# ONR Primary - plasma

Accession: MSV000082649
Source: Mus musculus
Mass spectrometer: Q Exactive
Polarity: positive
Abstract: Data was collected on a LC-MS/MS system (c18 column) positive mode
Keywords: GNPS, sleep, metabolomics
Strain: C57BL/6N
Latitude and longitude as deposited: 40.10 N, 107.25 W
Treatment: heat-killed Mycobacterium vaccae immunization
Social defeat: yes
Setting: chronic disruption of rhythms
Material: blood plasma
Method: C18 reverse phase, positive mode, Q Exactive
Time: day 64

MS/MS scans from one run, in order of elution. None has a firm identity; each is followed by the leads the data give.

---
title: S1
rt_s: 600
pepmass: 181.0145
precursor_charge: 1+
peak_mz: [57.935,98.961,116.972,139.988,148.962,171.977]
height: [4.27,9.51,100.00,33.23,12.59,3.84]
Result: Reads as inorganic or metal-containing ion. Estimated probability 0.80.

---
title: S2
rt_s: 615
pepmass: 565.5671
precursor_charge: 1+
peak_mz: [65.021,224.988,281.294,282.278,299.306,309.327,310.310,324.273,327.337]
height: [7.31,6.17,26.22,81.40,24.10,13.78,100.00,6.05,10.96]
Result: [M+H]+ of C36H72N2O2; probably N-[2-(hexadecanoylamino)ethyl]octadecanamide, CCCCCCCCCCCCCCCCCC(=O)NCCNC(=O)CCCCCCCCCCCCCCC or a near isomer. Estimated probability 0.73.
Peak formulas, by exact mass: 281.294: C18H37N2+ | 299.306: C18H39N2O+ | 309.327: C20H41N2+ | 310.310: C20H40NO+ | 327.337: C20H43N2O+
Possible structures for C36H72N2O2 [M+H]+ (probability): N-[2-(hexadecanoylamino)ethyl]octadecanamide, CCCCCCCCCCCCCCCCCC(=O)NCCNC(=O)CCCCCCCCCCCCCCC (0.73) | other (0.27)

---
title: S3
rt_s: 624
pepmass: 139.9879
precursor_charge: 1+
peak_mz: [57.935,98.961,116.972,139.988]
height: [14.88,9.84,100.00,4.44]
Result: Reads as inorganic or metal-containing ion. Estimated probability 0.80.

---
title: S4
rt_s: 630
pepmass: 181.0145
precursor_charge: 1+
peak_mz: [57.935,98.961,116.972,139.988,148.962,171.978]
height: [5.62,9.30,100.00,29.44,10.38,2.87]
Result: Reads as inorganic or metal-containing ion. Estimated probability 0.80.

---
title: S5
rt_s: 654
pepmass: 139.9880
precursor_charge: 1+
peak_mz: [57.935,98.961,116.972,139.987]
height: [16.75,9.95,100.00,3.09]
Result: Reads as inorganic or metal-containing ion. Estimated probability 0.80.

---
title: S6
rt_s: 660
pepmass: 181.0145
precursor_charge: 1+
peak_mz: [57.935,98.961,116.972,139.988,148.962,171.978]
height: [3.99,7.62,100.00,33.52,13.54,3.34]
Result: Reads as inorganic or metal-containing ion. Estimated probability 0.80.

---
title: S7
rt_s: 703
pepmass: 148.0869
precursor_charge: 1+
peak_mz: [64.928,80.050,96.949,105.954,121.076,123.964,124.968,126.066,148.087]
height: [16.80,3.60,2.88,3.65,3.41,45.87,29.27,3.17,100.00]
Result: The ion is C8H10N3+. This scan alone may not settle the call.

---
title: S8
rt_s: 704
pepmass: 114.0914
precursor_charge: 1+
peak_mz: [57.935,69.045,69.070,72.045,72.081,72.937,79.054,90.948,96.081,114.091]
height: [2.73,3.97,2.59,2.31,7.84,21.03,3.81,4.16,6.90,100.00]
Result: Ion C6H12NO+, likely [M+H]+ of C6H11NO; structure open.

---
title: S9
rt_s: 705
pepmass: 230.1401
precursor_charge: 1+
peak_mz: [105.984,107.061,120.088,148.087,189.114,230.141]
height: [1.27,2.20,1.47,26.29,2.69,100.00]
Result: Ion C12H16N5+, likely [M+H]+ of C12H15N5; structure open. Estimated probability 0.89.
Peak formulas, by exact mass: 107.061: C6H7N2+ | 148.087: C8H10N3+ (loss of C4H6N2) | 189.114: C10H13N4+ (loss of C2H3N) | 230.141: C12H16N5+ precursor

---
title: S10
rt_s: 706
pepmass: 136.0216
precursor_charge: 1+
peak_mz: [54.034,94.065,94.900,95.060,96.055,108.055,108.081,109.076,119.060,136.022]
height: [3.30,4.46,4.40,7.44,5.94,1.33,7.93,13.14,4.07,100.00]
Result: Best ion formula, uncertain: C7H6NS+. This spectrum alone may not be enough to confirm it.

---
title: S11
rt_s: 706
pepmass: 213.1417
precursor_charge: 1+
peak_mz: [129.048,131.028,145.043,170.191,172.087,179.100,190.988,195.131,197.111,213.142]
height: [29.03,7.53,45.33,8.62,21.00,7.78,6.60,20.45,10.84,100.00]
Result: Neutral losses: H2O to 195.131.

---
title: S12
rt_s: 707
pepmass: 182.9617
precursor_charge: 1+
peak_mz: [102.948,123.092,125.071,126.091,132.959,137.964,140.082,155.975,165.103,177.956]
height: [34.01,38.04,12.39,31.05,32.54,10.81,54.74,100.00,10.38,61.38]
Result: Reads as inorganic or metal-containing ion. Estimated probability 0.80.

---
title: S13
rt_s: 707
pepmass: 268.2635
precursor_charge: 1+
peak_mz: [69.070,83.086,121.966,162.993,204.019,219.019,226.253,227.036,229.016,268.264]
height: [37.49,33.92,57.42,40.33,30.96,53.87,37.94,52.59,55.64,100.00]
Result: The ion is C17H34NO+. This scan alone may not settle the call.

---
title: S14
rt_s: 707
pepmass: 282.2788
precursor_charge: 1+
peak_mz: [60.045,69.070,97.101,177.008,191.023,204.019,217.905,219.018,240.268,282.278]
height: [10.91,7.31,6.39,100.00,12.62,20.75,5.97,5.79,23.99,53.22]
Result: The ion is C18H36NO+. This scan alone may not settle the call.

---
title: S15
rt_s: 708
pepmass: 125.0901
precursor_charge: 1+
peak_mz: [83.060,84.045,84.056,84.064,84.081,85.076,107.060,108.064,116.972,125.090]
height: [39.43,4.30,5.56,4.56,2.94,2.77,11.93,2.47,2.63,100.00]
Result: Tentatively 2-amino-4,6-dimethylpyrimidine, Cc1cc(C)nc(N)n1 (C6H9N3, [M+H]+). What was isolated is the M+1 isotope of that ion. Estimated probability 0.53.

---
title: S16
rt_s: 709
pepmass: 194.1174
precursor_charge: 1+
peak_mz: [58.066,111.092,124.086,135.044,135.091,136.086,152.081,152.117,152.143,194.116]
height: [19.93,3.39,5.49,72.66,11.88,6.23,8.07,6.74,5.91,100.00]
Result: The ion is C11H16NO2+. This scan alone may not settle the call. Estimated probability 0.98.
Peak formulas, by exact mass: 58.066: C3H8N+ | 135.044: C8H7O2+ (loss of C3H9N) | 194.116: C11H16NO2+ precursor
Possible structures for C11H16NO2 [M]+ (probability): (4-carboxyphenyl)methyl-trimethylazanium, C[N+](C)(C)Cc1ccc(C(=O)O)cc1 (0.34) | other (0.66)

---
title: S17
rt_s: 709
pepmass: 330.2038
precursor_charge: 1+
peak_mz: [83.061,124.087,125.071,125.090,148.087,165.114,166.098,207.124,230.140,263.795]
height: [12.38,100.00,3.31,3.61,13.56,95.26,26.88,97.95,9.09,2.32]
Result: Best ion formula, uncertain: C16H24N7O+. Another ion of the same compound would help confirm this. Estimated probability 0.56.
Peak formulas, by exact mass: 83.061: C4H7N2+ | 124.087: C6H10N3+ | 148.087: C8H10N3+ | 165.114: C8H13N4+ | 166.098: C8H12N3O+ | 207.124: C10H15N4O+ | 230.140: C12H16N5+

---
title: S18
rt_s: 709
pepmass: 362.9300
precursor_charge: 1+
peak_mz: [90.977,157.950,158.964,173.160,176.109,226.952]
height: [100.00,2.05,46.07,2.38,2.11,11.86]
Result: Reads as salt cluster ion (C2H9O10SNa6+). Estimated probability 0.97.

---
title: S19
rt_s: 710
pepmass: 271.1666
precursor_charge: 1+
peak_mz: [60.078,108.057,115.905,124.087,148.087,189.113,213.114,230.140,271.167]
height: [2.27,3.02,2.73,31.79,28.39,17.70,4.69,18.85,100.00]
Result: Best ion formula, uncertain: C14H19N6+. Estimated probability 0.58.
Peak formulas, by exact mass: 124.087: C6H10N3+ | 148.087: C8H10N3+ | 189.113: C10H13N4+ (loss of C4H6N2) | 213.114: C12H13N4+ (loss of C2H6N2) | 230.140: C12H16N5+ (loss of C2H3N) | 271.167: C14H19N6+ precursor

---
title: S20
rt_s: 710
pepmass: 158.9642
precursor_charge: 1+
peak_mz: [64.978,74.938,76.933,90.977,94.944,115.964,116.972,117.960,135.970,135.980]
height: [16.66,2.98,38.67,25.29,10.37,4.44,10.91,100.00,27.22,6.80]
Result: Reads as inorganic or metal-containing ion. Estimated probability 0.80.

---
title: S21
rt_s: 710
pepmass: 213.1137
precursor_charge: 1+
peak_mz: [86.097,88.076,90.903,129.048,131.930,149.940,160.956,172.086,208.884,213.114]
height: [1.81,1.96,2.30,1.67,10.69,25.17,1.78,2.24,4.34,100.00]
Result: Reads as inorganic or metal-containing ion. Estimated probability 0.80.

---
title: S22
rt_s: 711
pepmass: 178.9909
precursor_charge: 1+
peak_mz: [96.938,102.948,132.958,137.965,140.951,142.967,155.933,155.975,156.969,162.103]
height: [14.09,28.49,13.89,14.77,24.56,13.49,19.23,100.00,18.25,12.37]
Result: Reads as inorganic or metal-containing ion. Estimated probability 0.80.

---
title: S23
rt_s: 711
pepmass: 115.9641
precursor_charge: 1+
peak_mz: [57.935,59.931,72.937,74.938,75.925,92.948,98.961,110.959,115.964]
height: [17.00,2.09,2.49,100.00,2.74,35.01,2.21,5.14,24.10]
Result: Reads as inorganic or metal-containing ion. Estimated probability 0.80.

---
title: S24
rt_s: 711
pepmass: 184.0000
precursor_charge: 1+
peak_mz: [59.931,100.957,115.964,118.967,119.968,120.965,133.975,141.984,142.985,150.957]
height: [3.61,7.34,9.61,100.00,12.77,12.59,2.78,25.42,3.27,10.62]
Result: Reads as inorganic or metal-containing ion. Estimated probability 0.80.

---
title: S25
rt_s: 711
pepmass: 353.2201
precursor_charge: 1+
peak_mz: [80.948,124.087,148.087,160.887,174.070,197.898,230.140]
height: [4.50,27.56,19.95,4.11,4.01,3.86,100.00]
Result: Best ion formula, uncertain: C18H25N8+. Another ion of the same compound would help confirm this. Estimated probability 0.65.
Peak formulas, by exact mass: 124.087: C6H10N3+ | 148.087: C8H10N3+ | 230.140: C12H16N5+

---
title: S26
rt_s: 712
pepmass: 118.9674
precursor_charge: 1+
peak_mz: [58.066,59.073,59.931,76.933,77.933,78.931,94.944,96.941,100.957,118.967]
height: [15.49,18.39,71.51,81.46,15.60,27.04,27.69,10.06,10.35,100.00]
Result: Reads as inorganic or metal-containing ion. Estimated probability 0.80.

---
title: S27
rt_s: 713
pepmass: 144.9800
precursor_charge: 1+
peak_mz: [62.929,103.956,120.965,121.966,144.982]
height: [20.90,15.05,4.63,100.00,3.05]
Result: Reads as inorganic or metal-containing ion. This scan alone may not settle the call. Estimated probability 0.70.

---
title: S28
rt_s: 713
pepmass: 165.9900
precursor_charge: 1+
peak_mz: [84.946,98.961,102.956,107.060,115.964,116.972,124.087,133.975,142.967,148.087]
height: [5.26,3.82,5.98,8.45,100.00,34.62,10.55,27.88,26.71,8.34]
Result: Reads as inorganic or metal-containing ion. Estimated probability 0.80.

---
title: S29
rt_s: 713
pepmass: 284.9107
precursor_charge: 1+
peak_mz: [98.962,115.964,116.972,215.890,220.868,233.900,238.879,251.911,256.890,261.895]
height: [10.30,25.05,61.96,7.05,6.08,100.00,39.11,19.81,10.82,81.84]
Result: Reads as inorganic or metal-containing ion. Estimated probability 0.80.

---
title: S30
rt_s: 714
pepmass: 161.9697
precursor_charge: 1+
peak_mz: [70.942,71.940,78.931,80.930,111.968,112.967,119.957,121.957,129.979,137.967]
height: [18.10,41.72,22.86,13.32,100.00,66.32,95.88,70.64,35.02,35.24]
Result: Reads as inorganic or metal-containing ion. Estimated probability 0.80.
